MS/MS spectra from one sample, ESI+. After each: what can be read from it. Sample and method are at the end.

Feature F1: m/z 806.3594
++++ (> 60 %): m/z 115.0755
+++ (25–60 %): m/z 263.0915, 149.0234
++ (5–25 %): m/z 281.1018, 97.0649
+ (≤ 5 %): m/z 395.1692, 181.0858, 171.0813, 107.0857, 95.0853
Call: Low-mass fragments fit 115.0755 C6H11O2+, 97.0649 C6H9O+. Elutes at 9.2 min.

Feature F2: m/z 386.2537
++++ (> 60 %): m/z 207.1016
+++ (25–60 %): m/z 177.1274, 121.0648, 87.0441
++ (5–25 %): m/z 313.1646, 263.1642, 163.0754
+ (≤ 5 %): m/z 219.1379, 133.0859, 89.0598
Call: [M+NH4]+ of C20H32O6, probably Cc1cc(CCC(=O)OCCOCCOCCO)cc(C(C)(C)C)c1O. Likely class: Benzene and substituted derivatives. Elutes at 8.9 min.
Possible structures for C20H32O6 [M+NH4]+ (probability): Cc1cc(CCC(=O)OCCOCCOCCO)cc(C(C)(C)C)c1O: 0.80; none of these: 0.20

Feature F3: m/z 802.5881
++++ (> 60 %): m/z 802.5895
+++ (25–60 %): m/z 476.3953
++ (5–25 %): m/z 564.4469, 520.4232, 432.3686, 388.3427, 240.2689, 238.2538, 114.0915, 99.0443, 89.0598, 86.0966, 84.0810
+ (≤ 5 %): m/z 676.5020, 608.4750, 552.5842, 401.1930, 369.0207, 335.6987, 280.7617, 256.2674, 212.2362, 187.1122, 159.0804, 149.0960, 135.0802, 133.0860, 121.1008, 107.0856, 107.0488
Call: Best ion formula, uncertain: C40H84NO14+. Elutes at 9.0 min.
Possible structures for C40H83NO14 [M+H]+ (probability): CCCCCCCCCCCCN(CCOCCOCCOCCOCCOCCO)CCOCCOCCOCCOCCOCCOCCOCCO: 0.30; CCCCCCCCCCCCN(CCOCCOCCOCCOCCOCCOCCO)CCOCCOCCOCCOCCOCCOCCO: 0.19; none of these: 0.51

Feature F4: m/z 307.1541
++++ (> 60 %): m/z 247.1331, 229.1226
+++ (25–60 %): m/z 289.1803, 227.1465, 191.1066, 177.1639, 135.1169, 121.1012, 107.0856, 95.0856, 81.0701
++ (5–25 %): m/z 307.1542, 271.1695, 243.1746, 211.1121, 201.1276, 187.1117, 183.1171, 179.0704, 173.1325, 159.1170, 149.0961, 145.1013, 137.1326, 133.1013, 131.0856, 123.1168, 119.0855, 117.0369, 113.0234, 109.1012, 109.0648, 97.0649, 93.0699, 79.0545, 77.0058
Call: Neutral losses: C2H4O2 to 247.1331, C6H10O5 to 145.1013. Fragment formulas: 247.1331 C15H19O3+, 229.1226 C15H17O2+, 177.1639 C13H21+, 121.1012 C9H13+, 95.0856 C7H11+, 81.0701 C6H9+. [M+H]+ of C17H22O5; a weak lead is C=C1CCC(OC(C)=O)C2(C)CC3(O)OC(=O)C(C)=C3CC12 or something close to it. Likely class: Prenol lipids. Elutes at 9.2 min.
Possible structures for C17H22O5 [M+H]+ (probability): C=C1CCC(OC(C)=O)C2(C)CC3(O)OC(=O)C(C)=C3CC12: 0.30; none of these: 0.70

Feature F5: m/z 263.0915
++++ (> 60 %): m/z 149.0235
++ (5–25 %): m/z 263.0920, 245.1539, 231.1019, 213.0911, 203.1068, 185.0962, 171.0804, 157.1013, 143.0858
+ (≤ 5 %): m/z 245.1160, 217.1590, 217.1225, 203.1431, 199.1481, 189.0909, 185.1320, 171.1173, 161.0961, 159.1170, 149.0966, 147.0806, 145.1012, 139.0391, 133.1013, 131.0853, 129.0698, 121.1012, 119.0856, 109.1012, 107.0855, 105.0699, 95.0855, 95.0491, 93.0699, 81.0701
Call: Best ion formula, uncertain: C14H15O5+. Elutes at 9.2 min.

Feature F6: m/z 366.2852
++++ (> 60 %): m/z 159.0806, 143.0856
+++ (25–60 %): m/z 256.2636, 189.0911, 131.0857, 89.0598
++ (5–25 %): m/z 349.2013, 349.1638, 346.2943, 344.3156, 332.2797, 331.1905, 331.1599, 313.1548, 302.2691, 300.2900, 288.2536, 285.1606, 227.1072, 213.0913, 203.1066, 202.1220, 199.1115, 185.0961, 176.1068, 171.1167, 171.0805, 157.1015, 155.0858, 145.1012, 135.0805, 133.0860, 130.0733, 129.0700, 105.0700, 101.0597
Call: Neutral losses: CH2O2 + H2O to 302.2691. Best ion formula, uncertain: C18H40NO6+. Elutes at 8.9 min.

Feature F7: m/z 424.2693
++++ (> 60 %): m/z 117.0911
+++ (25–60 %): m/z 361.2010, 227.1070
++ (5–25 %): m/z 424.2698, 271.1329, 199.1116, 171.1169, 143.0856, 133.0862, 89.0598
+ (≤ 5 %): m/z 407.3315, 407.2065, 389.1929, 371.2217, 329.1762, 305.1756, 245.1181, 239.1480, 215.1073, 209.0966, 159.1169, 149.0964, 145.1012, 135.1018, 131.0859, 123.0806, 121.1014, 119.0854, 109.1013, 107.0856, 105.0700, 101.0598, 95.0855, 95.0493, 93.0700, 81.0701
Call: Likely formula C23H34O6 ([M+NH4]+, ion C23H38NO6+). Elutes at 9.1 min.

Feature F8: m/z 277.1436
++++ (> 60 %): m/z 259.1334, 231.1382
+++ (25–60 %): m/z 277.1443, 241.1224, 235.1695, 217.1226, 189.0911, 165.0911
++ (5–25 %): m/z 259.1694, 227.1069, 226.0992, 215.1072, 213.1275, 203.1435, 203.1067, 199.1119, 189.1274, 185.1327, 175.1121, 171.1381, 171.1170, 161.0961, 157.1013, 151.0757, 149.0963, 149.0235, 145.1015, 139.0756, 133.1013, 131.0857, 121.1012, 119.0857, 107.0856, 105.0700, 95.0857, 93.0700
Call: Neutral losses: H2O to 259.1334, 2 H2O to 241.1224, CH2O2 to 231.1382, C2H4O2 to 217.1226. Likely formula C16H20O4 ([M+H]+, ion C16H21O4+). Elutes at 9.2 min.
Possible structures (probability): CC1=C(C)C(=O)C(CCC2(C)CCC(=O)O2)=C(C)C1=O as [M+H]+: 0.21; CC(=CCC1=C(C)C(=O)C(C)=C(C)C1=O)CCC(=O)O as [M+H]+: 0.16; Tocopheronic acid, CC1=C(C)C(=O)C(CCC(C)(O)CCC(=O)O)=C(C)C1=O as [M+H-H2O]+: 0.07; none of these: 0.56

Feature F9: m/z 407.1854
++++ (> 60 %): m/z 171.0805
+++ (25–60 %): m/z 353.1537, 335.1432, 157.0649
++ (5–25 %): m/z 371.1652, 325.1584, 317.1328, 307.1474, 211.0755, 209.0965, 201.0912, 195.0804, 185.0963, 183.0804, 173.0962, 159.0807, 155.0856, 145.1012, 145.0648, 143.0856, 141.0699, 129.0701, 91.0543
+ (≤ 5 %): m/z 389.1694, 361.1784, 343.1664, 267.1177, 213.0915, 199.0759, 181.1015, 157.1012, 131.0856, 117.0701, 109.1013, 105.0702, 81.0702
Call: Neutral losses: 3 H2O to 353.1537. Likely formula C25H26O5 ([M+H]+, ion C25H27O5+). Elutes at 8.9 min.

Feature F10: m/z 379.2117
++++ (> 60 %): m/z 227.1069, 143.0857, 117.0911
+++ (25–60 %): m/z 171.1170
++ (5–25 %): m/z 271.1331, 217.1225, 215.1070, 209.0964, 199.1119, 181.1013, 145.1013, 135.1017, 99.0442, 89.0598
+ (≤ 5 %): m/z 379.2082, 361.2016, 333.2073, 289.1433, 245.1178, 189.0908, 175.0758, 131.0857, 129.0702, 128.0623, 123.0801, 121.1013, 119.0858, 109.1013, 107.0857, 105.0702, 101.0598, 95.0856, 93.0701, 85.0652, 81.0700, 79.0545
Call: Likely formula C21H30O6 ([M+H]+, ion C21H31O6+). Elutes at 9.1 min.

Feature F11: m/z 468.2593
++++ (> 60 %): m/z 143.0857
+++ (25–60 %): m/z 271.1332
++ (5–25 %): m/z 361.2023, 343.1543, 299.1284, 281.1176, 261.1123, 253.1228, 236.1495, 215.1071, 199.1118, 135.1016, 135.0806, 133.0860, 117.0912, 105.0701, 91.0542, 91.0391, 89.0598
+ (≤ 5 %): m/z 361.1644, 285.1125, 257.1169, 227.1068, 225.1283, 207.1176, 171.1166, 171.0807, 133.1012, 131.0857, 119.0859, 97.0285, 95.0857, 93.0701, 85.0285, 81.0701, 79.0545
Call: Peaks explained: 143.0857 C11H11+, 135.1016 C6H15O3+, 117.0912 C6H13O2+. Likely formula C24H34O8 ([M+NH4]+, ion C24H38NO8+). Elutes at 9.3 min.

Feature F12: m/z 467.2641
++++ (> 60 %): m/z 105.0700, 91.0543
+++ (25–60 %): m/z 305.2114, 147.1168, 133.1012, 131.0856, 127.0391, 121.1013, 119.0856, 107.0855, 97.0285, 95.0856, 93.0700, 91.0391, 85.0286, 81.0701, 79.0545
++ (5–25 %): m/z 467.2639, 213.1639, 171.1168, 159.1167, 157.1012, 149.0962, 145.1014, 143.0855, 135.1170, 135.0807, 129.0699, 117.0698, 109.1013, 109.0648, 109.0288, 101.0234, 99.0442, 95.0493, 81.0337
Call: Neutral losses: C6H10O5 to 305.2114. Probably MGMG 16:4, C25H40O9, as [M+H-H2O]+. Elutes at 9.3 min.

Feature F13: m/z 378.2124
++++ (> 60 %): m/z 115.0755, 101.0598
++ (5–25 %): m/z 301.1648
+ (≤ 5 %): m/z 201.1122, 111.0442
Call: Likely formula C17H28O8 ([M+NH4]+, ion C17H32NO8+). This scan alone may not settle the call. Elutes at 9.3 min.

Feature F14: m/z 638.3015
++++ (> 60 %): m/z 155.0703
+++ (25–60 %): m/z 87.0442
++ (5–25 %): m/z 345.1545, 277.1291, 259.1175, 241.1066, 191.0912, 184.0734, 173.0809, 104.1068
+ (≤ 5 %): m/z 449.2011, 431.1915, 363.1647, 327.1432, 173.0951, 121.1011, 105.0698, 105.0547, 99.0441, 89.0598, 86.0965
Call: Main product ions: 345.1545 C16H25O8+, 259.1175 C12H19O6+, 241.1066 C12H17O5+, 173.0809 C8H13O4+, 155.0703 C8H11O3+, 87.0442 C4H7O2+. [M+NH4]+ of C28H44O15, probably CC(O)CC(=O)OC(C)CC(=O)OC(C)CC(=O)OC(C)CC(=O)OC(C)CC(=O)OC(C)CC(=O)OC(C)CC(=O)O. Likely class: Carboxylic acids and derivatives. Elutes at 9.0 min.
Possible structures for C28H44O15 [M+NH4]+ (probability): CC(O)CC(=O)OC(C)CC(=O)OC(C)CC(=O)OC(C)CC(=O)OC(C)CC(=O)OC(C)CC(=O)OC(C)CC(=O)O: 0.74; none of these: 0.26

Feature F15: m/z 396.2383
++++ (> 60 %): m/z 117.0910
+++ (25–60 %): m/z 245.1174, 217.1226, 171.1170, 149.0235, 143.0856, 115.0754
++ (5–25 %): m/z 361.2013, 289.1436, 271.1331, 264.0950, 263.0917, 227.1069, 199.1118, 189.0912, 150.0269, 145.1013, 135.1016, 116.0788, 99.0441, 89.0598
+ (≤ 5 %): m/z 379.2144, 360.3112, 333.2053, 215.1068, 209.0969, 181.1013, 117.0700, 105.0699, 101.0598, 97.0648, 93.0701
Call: Likely formula C21H30O6 ([M+NH4]+, ion C21H34NO6+). Elutes at 9.2 min.

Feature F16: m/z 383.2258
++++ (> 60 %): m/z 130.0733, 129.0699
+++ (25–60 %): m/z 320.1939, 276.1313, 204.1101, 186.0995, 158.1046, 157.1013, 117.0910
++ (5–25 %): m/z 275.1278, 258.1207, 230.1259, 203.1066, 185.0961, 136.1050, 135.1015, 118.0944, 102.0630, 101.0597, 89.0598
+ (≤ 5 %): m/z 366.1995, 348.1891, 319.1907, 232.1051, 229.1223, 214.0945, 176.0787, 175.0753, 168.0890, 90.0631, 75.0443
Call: The ion is C20H32NO6+. What was isolated is the M+1 isotope of that ion. Elutes at 8.9 min.

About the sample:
Source given for the study: environmental samples
Instrument: Q Exactive
Study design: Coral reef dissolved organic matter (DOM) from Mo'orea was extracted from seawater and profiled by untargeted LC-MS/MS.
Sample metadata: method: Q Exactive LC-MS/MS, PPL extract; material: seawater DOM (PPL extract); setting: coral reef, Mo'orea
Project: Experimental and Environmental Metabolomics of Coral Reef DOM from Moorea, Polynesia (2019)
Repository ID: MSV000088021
